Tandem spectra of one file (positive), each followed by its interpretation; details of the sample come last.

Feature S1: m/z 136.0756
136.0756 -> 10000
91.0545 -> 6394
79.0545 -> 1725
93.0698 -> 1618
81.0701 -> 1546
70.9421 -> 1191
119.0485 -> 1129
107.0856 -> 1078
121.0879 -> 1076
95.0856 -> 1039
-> The ion is C8H10NO+. A better scan would help confirm this. Confidence 0.98. Elutes at 3.0 min.
Assigned peaks: 79.0545 C6H7+ (C2H3NO lost) | 81.0701 C6H9+ (C2HNO lost) | 91.0545 C7H7+ (CH3NO lost) | 93.0698 C7H9+ (HNCO lost) | 119.0485 C8H7O+ (NH3 lost) | 136.0756 precursor

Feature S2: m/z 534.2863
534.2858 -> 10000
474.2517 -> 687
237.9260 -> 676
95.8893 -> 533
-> The ion is C27H45NNaO6S+. Another ion of the same compound would help confirm this. Elutes at 4.2 min.

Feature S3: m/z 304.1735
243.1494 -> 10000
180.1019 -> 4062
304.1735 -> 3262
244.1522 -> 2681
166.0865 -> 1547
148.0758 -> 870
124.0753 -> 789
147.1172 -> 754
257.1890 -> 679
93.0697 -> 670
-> C17H23N2O3+; most likely C17H22N2O3 as [M+H]+. No structure assigned. The selected precursor is its M+1 isotope peak. Confidence 0.74. Elutes at 4.6 min.

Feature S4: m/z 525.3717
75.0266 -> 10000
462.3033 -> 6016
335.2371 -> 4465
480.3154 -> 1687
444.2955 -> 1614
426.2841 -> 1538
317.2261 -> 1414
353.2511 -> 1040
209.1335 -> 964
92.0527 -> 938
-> Best ion formula, uncertain: C29H53N2O4S+. Confidence 0.65. Elutes at 4.8 min.
Assigned peaks: 75.0266 C3H7S+ | 92.0527 C3H10NS+ | 209.1335 C16H17+ | 317.2261 C16H33N2O2S+ | 335.2371 C16H35N2O3S+ | 353.2511 C21H37O2S+ | 426.2841 C27H40NOS+ (C2H13NO3 lost) | 462.3033 C27H44NO3S+ (C2H9NO lost) | 480.3154 C27H46NO4S+ (C2H7N lost)

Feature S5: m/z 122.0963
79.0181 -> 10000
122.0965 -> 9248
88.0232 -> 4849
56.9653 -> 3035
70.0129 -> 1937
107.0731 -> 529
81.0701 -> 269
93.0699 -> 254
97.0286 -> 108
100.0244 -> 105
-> The ion is C8H12N+. Another ion of the same compound would help confirm this. Some main peaks are unassigned, so the spectrum may be mixed. Elutes at 5.5 min.

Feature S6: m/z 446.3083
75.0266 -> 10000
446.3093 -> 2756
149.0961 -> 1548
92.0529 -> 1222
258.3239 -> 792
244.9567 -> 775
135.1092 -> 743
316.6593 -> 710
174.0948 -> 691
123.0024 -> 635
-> Best ion formula, uncertain: C27H44NO2S+. Confidence 0.51. Elutes at 6.0 min.
Assigned peaks: 75.0266 C3H7S+ | 92.0529 C3H10NS+ | 149.0961 C10H13O+ | 174.0948 C8H16NOS+ | 446.3093 precursor
Structure candidates for C27H45NO3S [M+H-H2O]+, most likely first: 0.13 CSCCNC(=O)CCC(C)C1CCC2C3C(O)CC4CC(=O)CCC4(C)C3CCC12C (in silico) | 0.87 none of these

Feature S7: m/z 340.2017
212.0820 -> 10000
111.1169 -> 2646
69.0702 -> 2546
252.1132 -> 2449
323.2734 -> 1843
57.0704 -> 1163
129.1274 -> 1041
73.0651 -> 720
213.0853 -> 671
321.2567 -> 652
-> C20H26N3O2+; most likely C20H25N3O2 as [M+H]+. No structure assigned. Confidence 0.78. Elutes at 6.7 min.
Assigned peaks: 57.0704 C4H9+ | 69.0702 C5H9+ | 73.0651 C4H9O+ | 111.1169 C8H15+ | 129.1274 C8H17O+ | 212.0820 C12H10N3O+ | 252.1132 C15H14N3O+ (C5H12O lost)

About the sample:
Species: Rattus norvegicus
MS platform: Q Exactive
Preparation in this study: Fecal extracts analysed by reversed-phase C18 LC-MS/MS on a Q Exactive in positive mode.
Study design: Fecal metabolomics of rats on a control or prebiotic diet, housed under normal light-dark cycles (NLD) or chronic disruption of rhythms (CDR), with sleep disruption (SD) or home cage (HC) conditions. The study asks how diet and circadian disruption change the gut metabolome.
Treatment: prebiotic diet
Material: feces
Setting: normal light-dark cycle
Study: ONR Primary - Rat - fecal
Tags: ONR, Stool, metabolomics, sleep, GNPS
